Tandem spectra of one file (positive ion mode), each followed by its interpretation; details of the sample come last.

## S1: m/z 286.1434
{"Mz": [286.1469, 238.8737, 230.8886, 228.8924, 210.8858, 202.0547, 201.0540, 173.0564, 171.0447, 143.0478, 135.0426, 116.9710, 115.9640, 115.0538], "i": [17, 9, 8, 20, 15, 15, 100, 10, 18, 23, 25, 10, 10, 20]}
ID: The ion is C17H20NO3+. Class: Benzodioxoles. This scan alone may not settle the call. (p = 0.98). Retention time: 659 s.
Peak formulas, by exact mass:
201.0540 C12H9O3+
171.0447 C11H7O2+
143.0478 C10H7O+
135.0426 C8H7O2+
115.0538 C9H7+

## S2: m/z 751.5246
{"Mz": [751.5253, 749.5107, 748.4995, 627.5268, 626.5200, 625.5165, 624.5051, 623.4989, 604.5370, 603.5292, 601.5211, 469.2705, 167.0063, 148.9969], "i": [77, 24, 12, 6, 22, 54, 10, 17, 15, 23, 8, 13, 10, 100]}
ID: Likely formula C41H77O8P ([M+Na]+, ion C41H77NaO8P+). Class: Glycerophospholipids. (p = 0.99). Retention time: 584 s.
Candidates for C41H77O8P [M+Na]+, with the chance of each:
CCCCCCCCC=CCCCCCCCC(=O)OCC(COP(=O)(O)OCC)OC(=O)CCCCCCCC=CCCCCCCCC: 0.30
CCCCCCCCC=CCCCCCCCC(=O)OCC(COP(=O)(OC)OC)OC(=O)CCCCCCCC=CCCCCCCCC: 0.07
other: 0.63
Peak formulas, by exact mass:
751.5253 C41H77NaO8P+ precursor
627.5268 C39H72NaO4+
601.5211 C39H69O4+
167.0063 C2H9NaO5P+
148.9969 C2H7NaO4P+

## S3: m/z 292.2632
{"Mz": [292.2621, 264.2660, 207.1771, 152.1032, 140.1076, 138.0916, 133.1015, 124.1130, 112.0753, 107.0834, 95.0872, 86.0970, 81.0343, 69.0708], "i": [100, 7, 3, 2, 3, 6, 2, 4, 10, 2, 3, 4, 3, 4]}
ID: Probably FA 14:2 amide of piperidine, C19H33NO, as [M+H]+. (p = 0.71). Retention time: 520 s.
Peak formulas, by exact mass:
292.2621 C19H34NO+ precursor
264.2660 C18H34N+
140.1076 C8H14NO+
138.0916 C8H12NO+
133.1015 C10H13+
112.0753 C6H10NO+
86.0970 C5H12N+
81.0343 C5H5O+
69.0708 C5H9+

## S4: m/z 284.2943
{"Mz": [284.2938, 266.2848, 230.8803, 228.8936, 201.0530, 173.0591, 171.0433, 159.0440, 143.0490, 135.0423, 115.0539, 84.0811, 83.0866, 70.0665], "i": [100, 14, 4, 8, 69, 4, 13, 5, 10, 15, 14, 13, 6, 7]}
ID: Likely formula C18H37NO ([M+H]+, ion C18H38NO+). Retention time: 592 s.

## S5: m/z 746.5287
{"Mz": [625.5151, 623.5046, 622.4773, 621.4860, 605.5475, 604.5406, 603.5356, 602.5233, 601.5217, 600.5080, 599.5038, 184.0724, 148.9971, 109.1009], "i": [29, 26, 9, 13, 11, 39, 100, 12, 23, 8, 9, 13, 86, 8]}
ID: Ion formula probably C40H77NO9P+. (p = 0.60). Retention time: 596 s.
Peak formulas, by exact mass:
625.5151 C34H74O7P+
622.4773 C33H69NO7P+
605.5475 C39H73O4+
603.5356 C39H71O4+
602.5233 C35H73NO4P+
600.5080 C35H71NO4P+
599.5038 C39H67O4+
184.0724 C5H15NO4P+
109.1009 C8H13+

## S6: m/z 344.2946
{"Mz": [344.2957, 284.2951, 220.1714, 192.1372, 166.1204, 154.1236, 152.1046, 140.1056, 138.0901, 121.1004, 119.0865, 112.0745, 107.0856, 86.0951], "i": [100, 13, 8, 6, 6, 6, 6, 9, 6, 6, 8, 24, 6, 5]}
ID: Probably FA 18:4 amide of piperidine, C23H37NO, as [M+H]+. (p = 0.86). Retention time: 542 s.
Peak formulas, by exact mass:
344.2957 C23H38NO+ precursor
192.1372 C12H18NO+
140.1056 C8H14NO+
138.0901 C8H12NO+
121.1004 C9H13+
112.0745 C6H10NO+
107.0856 C8H11+
86.0951 C5H12N+

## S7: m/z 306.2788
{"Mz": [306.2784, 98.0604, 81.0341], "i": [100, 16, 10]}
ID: A weak lead: FA 16:2 amide of pyrrolidine, C20H35NO, [M+H]+. This scan alone may not settle the call. (p = 0.70). Retention time: 540 s.
Peak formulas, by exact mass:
306.2784 C20H36NO+ precursor
98.0604 C5H8NO+
81.0341 C5H5O+

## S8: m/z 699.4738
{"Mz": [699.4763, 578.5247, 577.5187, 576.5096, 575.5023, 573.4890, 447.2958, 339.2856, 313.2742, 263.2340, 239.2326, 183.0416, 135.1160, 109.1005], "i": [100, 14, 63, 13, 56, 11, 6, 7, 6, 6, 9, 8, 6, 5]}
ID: Fragments with one fitting formula: 135.1160 C10H15+, 109.1005 C8H13+. Retention time: 571 s.

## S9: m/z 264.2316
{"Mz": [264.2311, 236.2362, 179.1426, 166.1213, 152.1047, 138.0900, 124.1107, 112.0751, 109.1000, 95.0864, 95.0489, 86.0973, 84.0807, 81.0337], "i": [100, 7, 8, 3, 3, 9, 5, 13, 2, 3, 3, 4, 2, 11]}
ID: A weak lead: FA 12:2 amide of piperidine, C17H29NO, [M+H]+. (p = 0.74). Retention time: 474 s.
Peak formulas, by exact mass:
264.2311 C17H30NO+ precursor
236.2362 C16H30N+
179.1426 C12H19O+
166.1213 C10H16NO+
138.0900 C8H12NO+
124.1107 C8H14N+
112.0751 C6H10NO+
109.1000 C8H13+
95.0864 C7H11+
95.0489 C6H7O+
86.0973 C5H12N+
84.0807 C5H10N+
81.0337 C5H5O+

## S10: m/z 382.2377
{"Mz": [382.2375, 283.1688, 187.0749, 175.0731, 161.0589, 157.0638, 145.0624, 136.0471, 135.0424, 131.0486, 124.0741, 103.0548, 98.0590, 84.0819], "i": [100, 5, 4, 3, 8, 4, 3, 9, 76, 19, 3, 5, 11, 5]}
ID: [M+H]+ of C24H31NO3; a weak lead is O=C(C=CC=CCCCCCCC=Cc1ccc2c(c1)OCO2)N1CCCC1 or something close to it. Class: Benzodioxoles. (p = 0.59). Retention time: 476 s.
Candidates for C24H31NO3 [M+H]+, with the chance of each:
O=C(C=CC=CCCCCCCC=Cc1ccc2c(c1)OCO2)N1CCCC1: 0.59
CC(C)CNC(=O)C=CC=CCCCCC=CC=Cc1ccc2c(c1)OCO2 (in silico): 0.03
other: 0.38
Peak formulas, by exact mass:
382.2375 C24H32NO3+ precursor
283.1688 C19H23O2+
187.0749 C12H11O2+
161.0589 C10H9O2+
157.0638 C11H9O+
135.0424 C8H7O2+
131.0486 C9H7O+
124.0741 C7H10NO+
103.0548 C8H7+
98.0590 C5H8NO+

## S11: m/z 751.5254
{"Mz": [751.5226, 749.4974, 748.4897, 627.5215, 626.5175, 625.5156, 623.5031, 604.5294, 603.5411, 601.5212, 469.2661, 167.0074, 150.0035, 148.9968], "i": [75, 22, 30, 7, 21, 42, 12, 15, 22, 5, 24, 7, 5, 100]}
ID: Likely formula C41H77O8P ([M+Na]+, ion C41H77NaO8P+). Class: Glycerophospholipids. (p = 0.99). Retention time: 710 s.
Candidates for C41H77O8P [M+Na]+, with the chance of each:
CCCCCCCCC=CCCCCCCCC(=O)OCC(COP(=O)(O)OCC)OC(=O)CCCCCCCC=CCCCCCCCC: 0.30
CCCCCCCCC=CCCCCCCCC(=O)OCC(COP(=O)(OC)OC)OC(=O)CCCCCCCC=CCCCCCCCC: 0.07
other: 0.63
Peak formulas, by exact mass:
751.5226 C41H77NaO8P+ precursor
601.5212 C39H69O4+
167.0074 C2H9NaO5P+
148.9968 C2H7NaO4P+

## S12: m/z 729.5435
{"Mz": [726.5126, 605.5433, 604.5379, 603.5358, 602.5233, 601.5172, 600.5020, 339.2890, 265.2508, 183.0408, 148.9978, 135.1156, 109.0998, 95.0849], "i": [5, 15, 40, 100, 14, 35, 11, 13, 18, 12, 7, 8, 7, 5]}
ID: [M+H]+ of C41H77O8P; a weak lead is CCCCCC=CCC=CCCCCCCCC(=O)OC(COC(=O)CCCCCCCCCCCCCCCCC)COP(=O)(O)OCC or something close to it. (p = 0.62). Retention time: 582 s.
Candidates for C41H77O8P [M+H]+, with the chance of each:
CCCCCC=CCC=CCCCCCCCC(=O)OC(COC(=O)CCCCCCCCCCCCCCCCC)COP(=O)(O)OCC: 0.62
other: 0.38
Peak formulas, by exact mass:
603.5358 C39H71O4+
601.5172 C39H69O4+
339.2890 C21H39O3+
265.2508 C18H33O+
183.0408 C5H12O5P+
135.1156 C10H15+
109.0998 C8H13+
95.0849 C7H11+

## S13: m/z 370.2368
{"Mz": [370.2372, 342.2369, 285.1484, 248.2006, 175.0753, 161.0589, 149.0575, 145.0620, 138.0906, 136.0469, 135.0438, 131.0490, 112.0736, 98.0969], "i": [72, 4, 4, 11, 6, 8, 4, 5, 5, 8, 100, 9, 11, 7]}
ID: Tentatively O=C(C=CCCCCCCC=Cc1ccc2c(c1)OCO2)N1CCCCC1 (C23H31NO3, [M+H]+). Class: Benzodioxoles. (p = 0.59). Retention time: 471 s.
Candidates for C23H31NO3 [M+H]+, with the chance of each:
O=C(C=CCCCCCCC=Cc1ccc2c(c1)OCO2)N1CCCCC1: 0.59
other: 0.41
Peak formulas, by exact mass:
370.2372 C23H32NO3+ precursor
285.1484 C18H21O3+
248.2006 C16H26NO+
175.0753 C11H11O2+
161.0589 C10H9O2+
138.0906 C8H12NO+
135.0438 C8H7O2+
131.0490 C9H7O+
98.0969 C6H12N+

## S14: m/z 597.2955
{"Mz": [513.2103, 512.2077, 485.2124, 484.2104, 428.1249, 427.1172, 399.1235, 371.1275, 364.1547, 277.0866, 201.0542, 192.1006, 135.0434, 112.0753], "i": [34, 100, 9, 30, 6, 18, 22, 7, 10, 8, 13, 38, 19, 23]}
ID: Likely formula C36H40N2O6 ([M+H]+, ion C36H41N2O6+). Class: Benzodioxoles. (p = 0.98). Retention time: 448 s.
Peak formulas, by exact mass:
484.2104 C30H30NO5+
427.1172 C26H19O6+
399.1235 C25H19O5+
371.1275 C24H19O4+
364.1547 C22H22NO4+
277.0866 C18H13O3+
201.0542 C12H9O3+
192.1006 C11H14NO2+
135.0434 C8H7O2+
112.0753 C6H10NO+

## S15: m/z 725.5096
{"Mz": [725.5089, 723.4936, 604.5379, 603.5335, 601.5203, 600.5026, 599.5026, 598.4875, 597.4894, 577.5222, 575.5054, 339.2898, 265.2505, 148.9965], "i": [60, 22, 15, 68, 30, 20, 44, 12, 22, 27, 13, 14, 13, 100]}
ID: The ion is C41H74O8P+. This scan alone may not settle the call. (p = 0.95). Retention time: 654 s.
Peak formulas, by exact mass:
725.5089 C41H74O8P+ precursor
603.5335 C39H71O4+
601.5203 C39H69O4+
599.5026 C39H67O4+
597.4894 C39H65O4+
575.5054 C37H67O4+
339.2898 C21H39O3+
265.2505 C18H33O+

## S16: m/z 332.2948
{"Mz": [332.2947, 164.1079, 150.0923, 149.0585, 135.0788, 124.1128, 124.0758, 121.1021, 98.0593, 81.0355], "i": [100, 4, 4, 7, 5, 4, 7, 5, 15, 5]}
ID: Ion formula probably C22H38NO+. This scan alone may not settle the call. (p = 0.88). Retention time: 548 s.
Peak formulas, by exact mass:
332.2947 C22H38NO+ precursor
135.0788 C9H11O+
124.1128 C8H14N+
124.0758 C7H10NO+
98.0593 C5H8NO+

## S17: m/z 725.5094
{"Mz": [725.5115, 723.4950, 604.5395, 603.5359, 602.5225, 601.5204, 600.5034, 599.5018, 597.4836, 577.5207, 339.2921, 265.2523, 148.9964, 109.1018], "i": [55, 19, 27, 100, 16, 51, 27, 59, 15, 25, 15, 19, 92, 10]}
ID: Likely formula C41H73O8P ([M+H]+, ion C41H74O8P+). This scan alone may not settle the call. (p = 0.90). Retention time: 622 s.
Candidates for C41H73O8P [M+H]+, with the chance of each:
CCCCCC=CCC=CCCCCCCCC(=O)OCC(COP(=O)(O)OCC)OC(=O)CCCCCCCC=CCC=CCCCCC: 0.30
CCC=CCC=CCC=CCCCCCCCCCC(=O)OC(COC(=O)CCCCCCCC=CCCCCCC)COP(=O)(O)OCC: 0.07
other: 0.63
Peak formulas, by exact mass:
725.5115 C41H74O8P+ precursor
603.5359 C39H71O4+
601.5204 C39H69O4+
599.5018 C39H67O4+
577.5207 C37H69O4+
265.2523 C18H33O+
109.1018 C8H13+

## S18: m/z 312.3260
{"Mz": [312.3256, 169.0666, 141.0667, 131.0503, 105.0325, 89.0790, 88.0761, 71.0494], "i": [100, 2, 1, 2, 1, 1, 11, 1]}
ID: Ion formula probably C20H42NO+. (p = 0.86). Retention time: 564 s.
Candidates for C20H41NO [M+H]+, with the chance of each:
4-hexadecylmorpholine, CCCCCCCCCCCCCCCCN1CCOCC1: 0.11
other: 0.89
Peak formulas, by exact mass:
312.3256 C20H42NO+ precursor
88.0761 C4H10NO+
71.0494 C4H7O+

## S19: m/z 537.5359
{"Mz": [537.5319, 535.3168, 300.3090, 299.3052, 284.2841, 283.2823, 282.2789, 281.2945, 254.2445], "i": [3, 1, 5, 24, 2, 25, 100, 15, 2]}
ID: [M+H]+ of C34H68N2O2; a weak lead is N-[2-(hexadecanoylamino)ethyl]hexadecanamide, CCCCCCCCCCCCCCCC(=O)NCCNC(=O)CCCCCCCCCCCCCCC or something close to it. Class: Fatty Acyls. (p = 0.68). Retention time: 719 s.
Candidates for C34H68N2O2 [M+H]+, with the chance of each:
N-[2-(hexadecanoylamino)ethyl]hexadecanamide, CCCCCCCCCCCCCCCC(=O)NCCNC(=O)CCCCCCCCCCCCCCC: 0.68
other: 0.32
Peak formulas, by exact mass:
537.5319 C34H69N2O2+ precursor
299.3052 C18H39N2O+
282.2789 C18H36NO+
281.2945 C18H37N2+

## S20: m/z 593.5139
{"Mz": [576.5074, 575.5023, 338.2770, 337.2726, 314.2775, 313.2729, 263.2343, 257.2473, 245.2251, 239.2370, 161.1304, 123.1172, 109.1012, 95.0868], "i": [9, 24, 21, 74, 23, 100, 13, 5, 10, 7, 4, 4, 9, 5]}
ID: Ion formula probably C37H69O5+. Retention time: 636 s.
Peak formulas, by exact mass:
575.5023 C37H67O4+
337.2726 C21H37O3+
313.2729 C19H37O3+
263.2343 C18H31O+
257.2473 C16H33O2+
245.2251 C18H29+
239.2370 C16H31O+
123.1172 C9H15+
109.1012 C8H13+

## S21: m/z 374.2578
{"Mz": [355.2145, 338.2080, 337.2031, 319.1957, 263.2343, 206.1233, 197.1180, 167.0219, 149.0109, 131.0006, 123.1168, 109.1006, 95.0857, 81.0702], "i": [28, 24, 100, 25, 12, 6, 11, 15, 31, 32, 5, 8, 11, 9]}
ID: Fragments with one fitting formula: 123.1168 C9H15+, 109.1006 C8H13+, 95.0857 C7H11+, 81.0702 C6H9+. Retention time: 490 s.

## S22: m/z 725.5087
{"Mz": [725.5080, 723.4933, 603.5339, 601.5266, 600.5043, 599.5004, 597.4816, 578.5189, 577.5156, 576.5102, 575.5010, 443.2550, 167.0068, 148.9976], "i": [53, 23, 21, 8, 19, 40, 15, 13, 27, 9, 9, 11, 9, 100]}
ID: Likely formula C39H75O8P ([M+Na]+, ion C39H75NaO8P+). Class: Glycerophospholipids. (p = 0.96). Retention time: 691 s.
Candidates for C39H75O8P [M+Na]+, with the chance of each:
1-palmitoyl-2-oleoyl-glycero-3-phosphoethanol, CCCCCCCCC=CCCCCCCCC(=O)OC(COC(=O)CCCCCCCCCCCCCCC)COP(=O)(O)OCC: 0.30
CCCCCCCCC=CCCCCCCCC(=O)OCC(COP(=O)(O)OCC)OC(=O)CCCCCCCCCCCCCCC: 0.11
other: 0.59
Peak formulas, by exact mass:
725.5080 C39H75NaO8P+ precursor
603.5339 C37H72NaO4+
601.5266 C36H74O4P+
599.5004 C37H68NaO4+
167.0068 C2H9NaO5P+
148.9976 C2H7NaO4P+

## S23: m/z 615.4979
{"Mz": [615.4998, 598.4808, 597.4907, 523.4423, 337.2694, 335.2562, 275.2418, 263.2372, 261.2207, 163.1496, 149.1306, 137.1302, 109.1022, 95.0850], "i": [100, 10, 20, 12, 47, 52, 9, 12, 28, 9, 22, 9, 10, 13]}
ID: The ion is C39H67O5+. This scan alone may not settle the call. Retention time: 596 s.

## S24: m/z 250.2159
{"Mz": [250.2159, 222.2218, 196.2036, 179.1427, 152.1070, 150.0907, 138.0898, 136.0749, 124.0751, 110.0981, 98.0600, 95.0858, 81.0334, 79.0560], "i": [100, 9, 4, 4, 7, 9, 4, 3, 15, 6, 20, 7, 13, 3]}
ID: A weak lead: FA 12:2 amide of pyrrolidine, C16H27NO, [M+H]+. (p = 0.68). Retention time: 448 s.
Peak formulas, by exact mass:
250.2159 C16H28NO+ precursor
222.2218 C15H28N+
179.1427 C12H19O+
152.1070 C9H14NO+
150.0907 C9H12NO+
138.0898 C8H12NO+
136.0749 C8H10NO+
124.0751 C7H10NO+
98.0600 C5H8NO+
95.0858 C7H11+
81.0334 C5H5O+

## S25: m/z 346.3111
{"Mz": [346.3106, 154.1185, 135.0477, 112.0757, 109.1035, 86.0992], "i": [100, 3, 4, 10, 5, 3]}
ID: Ion formula probably C23H40NO+. Retention time: 566 s.

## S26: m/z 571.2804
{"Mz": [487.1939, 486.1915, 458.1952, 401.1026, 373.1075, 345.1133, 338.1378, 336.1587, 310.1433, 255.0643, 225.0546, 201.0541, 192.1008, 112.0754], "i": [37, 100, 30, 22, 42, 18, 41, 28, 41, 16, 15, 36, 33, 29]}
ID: The ion is C34H39N2O6+. Class: Benzodioxoles. (p = 0.98). Retention time: 433 s.
Peak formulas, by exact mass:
458.1952 C28H28NO5+
401.1026 C24H17O6+
373.1075 C23H17O5+
345.1133 C22H17O4+
338.1378 C20H20NO4+
336.1587 C21H22NO3+
310.1433 C19H20NO3+
255.0643 C15H11O4+
225.0546 C14H9O3+
201.0541 C12H9O3+
192.1008 C11H14NO2+
112.0754 C6H10NO+

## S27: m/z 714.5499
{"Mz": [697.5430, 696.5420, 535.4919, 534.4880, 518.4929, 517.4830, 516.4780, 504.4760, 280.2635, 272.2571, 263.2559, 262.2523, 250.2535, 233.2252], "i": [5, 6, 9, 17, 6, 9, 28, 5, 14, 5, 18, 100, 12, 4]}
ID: A weak lead: HexCer 34:2;O3, C40H75NO9, [M+H]+. (p = 0.53). Retention time: 596 s.
Peak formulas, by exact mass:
696.5420 C40H74NO8+
534.4880 C34H64NO3+
518.4929 C34H64NO2+
516.4780 C34H62NO2+
504.4760 C33H62NO2+
280.2635 C18H34NO+
272.2571 C16H34NO2+
262.2523 C18H32N+
250.2535 C17H32N+

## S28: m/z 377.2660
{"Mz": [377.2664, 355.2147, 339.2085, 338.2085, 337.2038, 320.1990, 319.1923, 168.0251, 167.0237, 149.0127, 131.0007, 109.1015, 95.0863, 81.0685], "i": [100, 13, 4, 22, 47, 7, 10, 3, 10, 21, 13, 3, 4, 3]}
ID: The ion is C21H38NaO4+. This ion alone may not settle the call. Much of the strong signal is not assigned to this ion. Retention time: 489 s.

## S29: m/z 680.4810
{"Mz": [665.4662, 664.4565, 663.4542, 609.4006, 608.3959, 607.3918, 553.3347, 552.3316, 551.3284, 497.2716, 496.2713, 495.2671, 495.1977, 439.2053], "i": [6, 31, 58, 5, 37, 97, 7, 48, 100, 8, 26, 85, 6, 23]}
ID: [M+NH4]+ of C42H63O4P, probably Tris(2,4-di-tert-butylphenyl)phosphate, CC(C)(C)c1ccc(OP(=O)(Oc2ccc(C(C)(C)C)cc2C(C)(C)C)Oc2ccc(C(C)(C)C)cc2C(C)(C)C)c(C(C)(C)C)c1. Class: Organic phosphoric acids and derivatives. (p = 0.80). Retention time: 709 s.
Candidates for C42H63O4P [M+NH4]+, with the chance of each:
Tris(2,4-di-tert-butylphenyl)phosphate, CC(C)(C)c1ccc(OP(=O)(Oc2ccc(C(C)(C)C)cc2C(C)(C)C)Oc2ccc(C(C)(C)C)cc2C(C)(C)C)c(C(C)(C)C)c1: 0.80
other: 0.20
Peak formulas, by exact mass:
664.4565 C42H65O4P+•
663.4542 C42H64O4P+
607.3918 C38H56O4P+
551.3284 C34H48O4P+
495.2671 C30H40O4P+

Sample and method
Source given for the study: food metagenome
Mass spectrometer: maXis
Food category: food_source_plant
Setting: solid material, frozen
Extract: ethanol-water (19:1)
Method: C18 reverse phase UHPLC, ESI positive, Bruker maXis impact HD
Material: Palm_hearts_cooked_assume_fat_not_added_in_cooking
Title: GFOP - Food - Beverage - Data set 1
MassIVE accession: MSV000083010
